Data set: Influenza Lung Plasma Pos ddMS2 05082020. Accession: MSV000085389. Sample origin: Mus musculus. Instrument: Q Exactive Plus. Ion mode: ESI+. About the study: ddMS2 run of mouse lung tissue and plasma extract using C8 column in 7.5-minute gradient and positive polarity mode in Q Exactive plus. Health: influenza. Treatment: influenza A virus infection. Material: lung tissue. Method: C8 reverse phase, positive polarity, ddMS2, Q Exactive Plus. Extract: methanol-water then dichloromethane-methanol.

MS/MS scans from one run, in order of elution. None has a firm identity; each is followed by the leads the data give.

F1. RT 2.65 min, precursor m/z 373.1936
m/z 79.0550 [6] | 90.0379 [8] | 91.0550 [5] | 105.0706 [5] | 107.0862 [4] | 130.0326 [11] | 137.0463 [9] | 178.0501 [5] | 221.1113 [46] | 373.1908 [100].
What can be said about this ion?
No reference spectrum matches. Formula candidates: C21H29N2O2S+ 0.12. By mass alone: 107.0862 C8H11+, 105.0706 C8H9+, 91.0550 C7H7+, 79.0550 C6H7+.

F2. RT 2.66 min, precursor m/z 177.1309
m/z 57.0708 [100] <C4H9+> | 71.0864 [82] <C5H11+> | 79.0550 [13] | 91.0550 [11] | 107.0498 [19] | 117.0704 [27] | 131.0860 [27] | 142.0782 [10] | 159.0810 [11] | 177.1306 [64] <precursor>.
What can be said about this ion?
Ion C9H21OS+, likely [M+H]+ of C9H20OS; structure open. Estimated probability 0.89.

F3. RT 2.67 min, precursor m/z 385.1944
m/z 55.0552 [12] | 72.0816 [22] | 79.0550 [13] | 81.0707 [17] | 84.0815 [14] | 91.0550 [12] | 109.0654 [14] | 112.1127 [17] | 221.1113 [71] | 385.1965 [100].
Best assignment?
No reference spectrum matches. Formula candidates: C22H29N2O2S+ 0.57. The first would be C22H28N2O2S as [M+H]+. Assuming C22H29N2O2S+: peaks explained: 221.1113 C12H17N2S+, 112.1127 C7H14N+, 109.0654 C7H9O+, 91.0550 C7H7+, 84.0815 C5H10N+, 81.0707 C6H9+, 79.0550 C6H7+, 72.0816 C4H10N+, 55.0552 C4H7+.

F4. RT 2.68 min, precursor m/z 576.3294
m/z 60.0817 [16] <C3H10N+> | 67.0551 [3] | 71.0738 [7] | 86.0972 [55] <C5H12N+> | 98.9848 [6] <H4O4P+> | 104.1077 [89] <C5H14NO+> | 125.0004 [31] <C2H6O4P+> | 184.0740 [100] <C5H15NO4P+> | 558.3214 [11] <C28H49NO8P+ loss of H2O> | 576.3321 [18] <precursor>.
What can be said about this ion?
Ion C28H51NO9P+, likely [M+H]+ of C28H50NO9P; structure open. Likely class: Glycerophospholipids. Estimated probability 0.98.

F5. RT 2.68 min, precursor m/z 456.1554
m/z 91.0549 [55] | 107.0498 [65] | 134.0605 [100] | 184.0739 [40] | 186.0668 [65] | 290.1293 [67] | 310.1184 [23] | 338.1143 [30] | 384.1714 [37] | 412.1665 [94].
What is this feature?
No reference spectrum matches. No formula scored well. By mass alone: 107.0498 C7H7O+, 91.0549 C7H7+.

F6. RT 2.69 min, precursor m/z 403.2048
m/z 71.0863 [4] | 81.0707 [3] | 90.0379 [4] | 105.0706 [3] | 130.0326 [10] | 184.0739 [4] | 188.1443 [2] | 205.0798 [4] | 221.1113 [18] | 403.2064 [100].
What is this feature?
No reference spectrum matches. Formula candidates: C22H31N2O3S+ 0.67. The first would be C22H30N2O3S as [M+H]+. Assuming C22H31N2O3S+: fragments: 221.1113 C12H17N2S+, 205.0798 C11H13N2S+, 188.1443 C13H18N+, 130.0326 C5H8NOS+, 105.0706 C8H9+, 90.0379 C3H8NS+, 81.0707 C6H9+, 71.0863 C5H11+.

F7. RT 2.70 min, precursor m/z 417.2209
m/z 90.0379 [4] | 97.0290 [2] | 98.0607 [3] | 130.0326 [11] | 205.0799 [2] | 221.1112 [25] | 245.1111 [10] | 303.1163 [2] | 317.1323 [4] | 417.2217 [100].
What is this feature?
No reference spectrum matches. Formula candidates: C23H33N2O3S+ 0.69. The first would be C23H32N2O3S as [M+H]+. Assuming C23H33N2O3S+: main product ions: 317.1323 C17H21N2O2S+, 245.1111 C14H17N2S+, 221.1112 C12H17N2S+, 205.0799 C11H13N2S+, 130.0326 C5H8NOS+, 98.0607 C5H8NO+, 97.0290 C5H5O2+, 90.0379 C3H8NS+.

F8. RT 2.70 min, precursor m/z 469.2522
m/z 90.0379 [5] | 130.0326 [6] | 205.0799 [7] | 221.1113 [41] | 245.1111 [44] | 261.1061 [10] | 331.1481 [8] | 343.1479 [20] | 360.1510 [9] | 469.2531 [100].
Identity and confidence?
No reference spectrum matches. Formula candidates: C27H37N2O3S+ 0.38.

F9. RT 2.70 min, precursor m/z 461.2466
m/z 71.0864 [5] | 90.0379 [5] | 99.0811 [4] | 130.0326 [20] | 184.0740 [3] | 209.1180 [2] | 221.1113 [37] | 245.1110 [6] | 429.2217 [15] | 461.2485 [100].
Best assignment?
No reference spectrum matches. Formula candidates: C25H37N2O4S+ 0.61. The first would be C25H36N2O4S as [M+H]+. Assuming C25H37N2O4S+: peaks explained: 429.2217 C24H33N2O3S+, 245.1110 C14H17N2S+, 221.1113 C12H17N2S+, 209.1180 C12H17O3+, 130.0326 C5H8NOS+, 99.0811 C6H11O+, 90.0379 C3H8NS+, 71.0864 C5H11+. Mass differences fit CH4O to 429.2217.

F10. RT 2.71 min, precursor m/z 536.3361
m/z 60.0817 [16] <C3H10N+> | 67.0550 [5] <C5H7+> | 71.0738 [6] | 86.0972 [47] <C5H12N+> | 98.9848 [5] <H4O4P+> | 104.1077 [86] <C5H14NO+> | 125.0003 [27] <C2H6O4P+> | 184.0739 [100] <C5H15NO4P+> | 518.3259 [45] <C26H49NO7P+ loss of H2O> | 536.3303 [6].
What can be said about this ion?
A weak lead: LPC 18:2;O, C26H50NO8P, [M+H]+. Estimated probability 0.93.

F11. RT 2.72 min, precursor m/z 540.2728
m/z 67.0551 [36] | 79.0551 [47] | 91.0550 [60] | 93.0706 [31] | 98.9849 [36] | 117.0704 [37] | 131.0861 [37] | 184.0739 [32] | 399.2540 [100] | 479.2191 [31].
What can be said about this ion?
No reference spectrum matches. Formula candidates: C27H43NO8P+ 0.63. The first would be C27H42NO8P as [M+H]+. Assuming C27H43NO8P+: fragment formulas: 184.0739 C5H15NO4P+, 131.0861 C10H11+, 117.0704 C9H9+, 98.9849 H4O4P+, 93.0706 C7H9+, 91.0550 C7H7+, 79.0551 C6H7+, 67.0551 C5H7+.

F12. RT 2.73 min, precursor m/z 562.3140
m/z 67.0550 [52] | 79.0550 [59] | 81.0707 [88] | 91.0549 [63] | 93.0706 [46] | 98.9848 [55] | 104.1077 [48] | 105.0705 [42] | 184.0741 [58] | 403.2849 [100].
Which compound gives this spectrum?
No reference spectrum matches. Formula candidates: C27H49NO9P+ 0.74. The first would be C27H48NO9P as [M+H]+. Assuming C27H49NO9P+: fragments: 403.2849 C25H39O4+, 184.0741 C5H15NO4P+, 105.0705 C8H9+, 104.1077 C5H14NO+, 98.9848 H4O4P+, 93.0706 C7H9+, 91.0549 C7H7+, 81.0707 C6H9+, 79.0550 C6H7+, 67.0550 C5H7+.

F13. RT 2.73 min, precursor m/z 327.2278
m/z 57.0708 [11] <C4H9+> | 71.0863 [10] <C5H11+> | 72.0816 [18] <C4H10N+> | 81.0707 [23] <C6H9+> | 109.0654 [8] <C7H9O+> | 152.0711 [68] <C8H10NO2+> | 180.0661 [100] | 310.2021 [11] <C17H28NO4+ loss of NH3> | 310.3114 [10] | 327.2303 [10] <precursor>.
Identity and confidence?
Ion C17H31N2O4+, likely [M+NH4]+ of C17H27NO4; structure open. Estimated probability 0.83.

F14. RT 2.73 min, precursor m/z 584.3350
m/z 57.0708 [10] <C4H9+> | 60.0817 [15] <C3H10N+> | 86.0972 [52] <C5H12N+> | 104.1076 [84] <C5H14NO+> | 114.0726 [16] | 125.0003 [28] <C2H6O4P+> | 184.0739 [100] <C5H15NO4P+> | 296.2761 [26] | 297.2795 [24] <C19H37O2+> | 566.3257 [32] <C30H49NO7P+ loss of H2O>.
Best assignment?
A weak lead: LPC 22:6;O, C30H50NO8P, [M+H]+. Estimated probability 0.57.

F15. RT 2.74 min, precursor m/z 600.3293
m/z 60.0817 [14] <C3H10N+> | 69.9865 [4] | 71.0739 [6] | 86.0972 [59] <C5H12N+> | 98.9848 [5] <H4O4P+> | 104.1077 [88] <C5H14NO+> | 125.0004 [36] <C2H6O4P+> | 184.0740 [100] <C5H15NO4P+> | 582.3222 [6] <C30H49NO8P+ loss of H2O> | 600.3332 [17] <precursor>.
Identity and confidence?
Ion C30H51NO9P+, likely [M+H]+ of C30H50NO9P; structure open. Likely class: Glycerophospholipids. Estimated probability 0.73.

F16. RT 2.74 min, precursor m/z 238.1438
m/z 108.0815 [3] | 109.0654 [11] <C7H9O+> | 119.0861 [4] | 125.0158 [4] | 136.1126 [14] <C9H14N+> | 137.0966 [4] <C9H13O+> | 148.0759 [4] <C9H10NO+ loss of C4H10O2> | 150.1281 [3] | 178.1232 [100] <C11H16NO+ loss of C2H4O2> | 238.1443 [85] <precursor>.
Which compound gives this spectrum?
Ion C13H20NO3+, likely [M+H]+ of C13H19NO3; structure open. Likely class: Azoles. Estimated probability 0.88.

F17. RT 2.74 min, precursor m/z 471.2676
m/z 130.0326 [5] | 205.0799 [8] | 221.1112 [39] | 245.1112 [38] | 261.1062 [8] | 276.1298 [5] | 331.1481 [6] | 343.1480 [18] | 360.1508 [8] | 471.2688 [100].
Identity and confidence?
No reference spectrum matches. Formula candidates: C27H39N2O3S+ 0.60. The first would be C27H38N2O3S as [M+H]+. Assuming C27H39N2O3S+: assigned ions: 343.1480 C19H23N2O2S+, 331.1481 C18H23N2O2S+, 261.1062 C14H17N2OS+, 245.1112 C14H17N2S+, 221.1112 C12H17N2S+, 205.0799 C11H13N2S+, 130.0326 C5H8NOS+.

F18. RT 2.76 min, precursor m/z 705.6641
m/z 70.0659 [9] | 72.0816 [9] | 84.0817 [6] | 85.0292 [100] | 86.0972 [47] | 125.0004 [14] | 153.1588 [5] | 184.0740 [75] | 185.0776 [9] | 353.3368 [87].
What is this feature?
Possibly a dimer of the ion at 353.3368. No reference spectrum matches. No formula scored well. By mass alone: 86.0972 C5H12N+, 85.0292 C4H5O2+, 84.0817 C5H10N+, 72.0816 C4H10N+, 70.0659 C4H8N+.

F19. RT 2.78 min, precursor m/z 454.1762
m/z 91.0549 [15] <C7H7+> | 107.0497 [89] <C7H7O+> | 183.0809 [21] <C13H11O+> | 197.0715 [12] <C12H9N2O+> | 261.1026 [24] <C17H13N2O+> | 287.1058 [10] <C15H15N2O4+> | 288.1136 [27] <C18H14N3O+> | 394.1556 [58] <C25H20N3O2+ loss of C2H4O2> | 422.1506 [57] <C26H20N3O3+ loss of CH4O> | 454.1770 [100] <precursor>.
What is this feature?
Ion C27H24N3O4+, likely [M+H]+ of C27H23N3O4; structure open. Estimated probability 0.82.
Candidates for C27H23N3O4 [M+H]+, with the chance of each: COC1(Cc2ccc(O)cc2)N=C2C(Cc3ccccc3)=NC(c3ccc(O)cc3)=CN2C1=O (in silico) (0.20); not listed (0.80)

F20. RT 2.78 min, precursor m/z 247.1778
m/z 57.0709 [5] <C4H9+> | 59.0501 [5] <C3H7O+> | 67.0552 [5] <C5H7+> | 91.0549 [6] <C7H7+> | 93.0707 [5] <C7H9+> | 105.0708 [5] <C8H9+> | 121.0290 [20] | 124.0875 [50] | 131.0862 [5] <C10H11+> | 247.1791 [100] <precursor>.
Which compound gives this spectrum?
[M+Na]+ of C13H24N2O, probably Dicyclohexylurea, O=C(NC1CCCCC1)NC1CCCCC1. Another ion of the same compound would help confirm this. Estimated probability 0.79.

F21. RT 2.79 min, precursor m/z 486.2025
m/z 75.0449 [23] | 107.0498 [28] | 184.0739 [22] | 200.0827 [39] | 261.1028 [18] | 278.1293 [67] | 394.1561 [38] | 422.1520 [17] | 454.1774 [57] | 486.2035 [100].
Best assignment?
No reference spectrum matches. Formula candidates: C28H28N3O5+ 0.27. By mass alone: 107.0498 C7H7O+, 75.0449 C3H7O2+.

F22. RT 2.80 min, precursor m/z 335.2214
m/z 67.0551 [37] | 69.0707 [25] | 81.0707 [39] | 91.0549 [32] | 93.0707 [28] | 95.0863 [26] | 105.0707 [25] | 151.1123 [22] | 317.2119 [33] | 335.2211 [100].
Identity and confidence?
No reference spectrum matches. No formula scored well. Mass differences fit H2O to 317.2119. By mass alone: 105.0707 C8H9+, 95.0863 C7H11+, 93.0707 C7H9+, 91.0549 C7H7+, 81.0707 C6H9+, 69.0707 C5H9+, 67.0551 C5H7+.

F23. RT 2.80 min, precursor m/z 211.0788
m/z 55.0552 [4] <C4H7+> | 57.0708 [100] <C4H9+> | 67.0551 [5] <C5H7+> | 69.0708 [4] <C5H9+> | 71.0863 [5] <C5H11+> | 81.0707 [6] <C6H9+> | 95.0863 [10] <C7H11+> | 127.0216 [8] <C6H7OS+ loss of C5H8O> | 155.0167 [14] <C7H7O2S+ loss of C4H8> | 211.0793 [69] <precursor>.
Identity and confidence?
Tentative composition C11H15O2S+. Estimated probability 0.51.

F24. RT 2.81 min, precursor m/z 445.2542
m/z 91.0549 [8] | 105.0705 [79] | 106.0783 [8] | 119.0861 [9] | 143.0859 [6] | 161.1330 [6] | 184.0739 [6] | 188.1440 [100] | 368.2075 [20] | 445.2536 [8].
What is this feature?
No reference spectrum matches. Formula candidates: C21H37N2O8+ 0.41. By mass alone: 161.1330 C12H17+, 143.0859 C11H11+, 119.0861 C9H11+, 105.0705 C8H9+, 91.0549 C7H7+.

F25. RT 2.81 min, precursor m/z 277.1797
m/z 57.0708 [33] <C4H9+> | 67.0551 [9] <C5H7+> | 81.0707 [9] <C6H9+> | 93.0706 [10] <C7H9+> | 165.0557 [13] <C9H9O3+> | 179.1071 [17] <C11H15O2+ loss of C6H10O> | 199.0745 [40] | 235.1699 [74] <C15H23O2+ loss of C2H2O> | 238.0978 [31] | 277.1803 [100] <precursor>.
Annotation?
Tentative composition C17H25O3+. Estimated probability 0.65.

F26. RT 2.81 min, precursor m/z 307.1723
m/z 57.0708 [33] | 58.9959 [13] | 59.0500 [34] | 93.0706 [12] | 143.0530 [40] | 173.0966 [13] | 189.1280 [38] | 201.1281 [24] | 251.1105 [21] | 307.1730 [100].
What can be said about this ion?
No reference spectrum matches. Formula candidates: C18H27O2S+ 0.87. Assuming C18H27O2S+: assigned ions: 251.1105 C14H19O2S+, 201.1281 C14H17O+, 189.1280 C13H17O+, 173.0966 C12H13O+, 143.0530 C7H11OS+, 93.0706 C7H9+, 59.0500 C3H7O+, 58.9959 C2H3S+, 57.0708 C4H9+. Mass differences fit C4H8 to 251.1105.

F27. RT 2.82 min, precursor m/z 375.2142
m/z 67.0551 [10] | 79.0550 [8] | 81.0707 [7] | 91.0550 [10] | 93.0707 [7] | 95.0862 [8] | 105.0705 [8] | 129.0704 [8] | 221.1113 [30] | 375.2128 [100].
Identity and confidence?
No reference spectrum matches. No formula scored well. By mass alone: 129.0704 C10H9+, 105.0705 C8H9+, 95.0862 C7H11+, 93.0707 C7H9+, 91.0550 C7H7+, 81.0707 C6H9+, 79.0550 C6H7+, 67.0551 C5H7+.

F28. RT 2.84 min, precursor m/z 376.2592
m/z 57.0708 [26] <C4H9+ (piece *C(C)(C)C)> | 125.0715 [3] <C6H9N2O+> | 126.0557 [2] <C6H8NO2+> | 209.1293 [9] <C11H17N2O2+> | 218.1301 [3] <C12H16N3O+> | 275.1762 [5] <C16H23N2O2+ (piece *c1cc(NC(=O)C(C)(C)C)cc(NC(=O)C(C)(C)C)c1)> | 292.2029 [7] <C16H26N3O2+ (piece *Nc1cc(NC(=O)C(C)(C)C)cc(NC(=O)C(C)(C)C)c1)> | 293.1863 [6] <C16H25N2O3+ loss of C5H9N> | 302.1869 [14] <C17H24N3O2+ loss of C4H10O> | 376.2600 [100] <precursor>.
Annotation?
[M+H]+ of C21H33N3O3, probably CC(C)(C)C(=O)Nc1cc(NC(=O)C(C)(C)C)cc(NC(=O)C(C)(C)C)c1. Likely class: Benzene and substituted derivatives. Estimated probability 0.74.
Candidates for C21H33N3O3 [M+H]+, with the chance of each: CC(C)(C)C(=O)Nc1cc(NC(=O)C(C)(C)C)cc(NC(=O)C(C)(C)C)c1 (0.74); not listed (0.26)

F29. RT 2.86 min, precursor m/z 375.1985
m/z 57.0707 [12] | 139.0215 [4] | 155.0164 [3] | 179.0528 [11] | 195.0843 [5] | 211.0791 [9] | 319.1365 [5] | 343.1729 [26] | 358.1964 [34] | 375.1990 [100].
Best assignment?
Likely iron adduct ion: FeC18H38NOCl+. Estimated probability 0.62.

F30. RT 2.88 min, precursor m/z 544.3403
m/z 60.0817 [12] <C3H10N+> | 71.0738 [5] | 86.0972 [43] <C5H12N+> | 98.9848 [3] | 104.1076 [49] <C5H14NO+> | 125.0003 [26] | 184.0739 [100] | 526.3309 [3] | 544.3417 [17] <precursor>.
What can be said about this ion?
Tentative composition C26H52NNaO7P+. Likely class: Glycerophospholipids. Another ion of the same compound would help confirm this. Estimated probability 0.85.
